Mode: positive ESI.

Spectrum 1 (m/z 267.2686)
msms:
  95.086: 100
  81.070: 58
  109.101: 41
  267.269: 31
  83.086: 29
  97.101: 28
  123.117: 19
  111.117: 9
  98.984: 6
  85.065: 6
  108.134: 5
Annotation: A weak lead: FOH 18:2, C18H34O, [M+H]+. RT 5.3 min.
Fragment ions: 81.070: C6H9+; 83.086: C6H11+; 85.065: C5H9O+; 95.086: C7H11+; 97.101: C7H13+; 109.101: C8H13+; 111.117: C8H15+; 123.117: C9H15+; 267.269: precursor

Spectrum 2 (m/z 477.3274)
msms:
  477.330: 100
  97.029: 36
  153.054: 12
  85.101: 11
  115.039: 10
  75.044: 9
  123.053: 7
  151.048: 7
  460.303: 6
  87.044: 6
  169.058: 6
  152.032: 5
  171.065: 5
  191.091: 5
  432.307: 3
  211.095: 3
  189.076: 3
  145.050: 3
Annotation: Fragments with one fitting formula: 115.039 C5H7O3+, 97.029 C5H5O2+, 87.044 C4H7O2+, 85.101 C6H13+, 75.044 C3H7O2+. RT 5.5 min.

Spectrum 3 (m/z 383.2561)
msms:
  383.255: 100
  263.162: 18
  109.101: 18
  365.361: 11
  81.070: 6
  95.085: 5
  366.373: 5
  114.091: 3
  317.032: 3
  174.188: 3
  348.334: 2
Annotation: Fragments with one fitting formula: 114.091 C6H12NO+, 109.101 C8H13+, 95.085 C7H11+, 81.070 C6H9+. RT 5.7 min.

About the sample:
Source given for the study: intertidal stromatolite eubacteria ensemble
Mass spectrometer: Q Exactive
Preparation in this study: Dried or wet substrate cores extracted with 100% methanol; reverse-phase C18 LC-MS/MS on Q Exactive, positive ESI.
Sample metadata: core depth: top; time: day 2; extract: methanol (100%); material: stromatolite substrate core; setting: Middle of pool; method: C18 reverse phase, positive ESI, Q Exactive
Title: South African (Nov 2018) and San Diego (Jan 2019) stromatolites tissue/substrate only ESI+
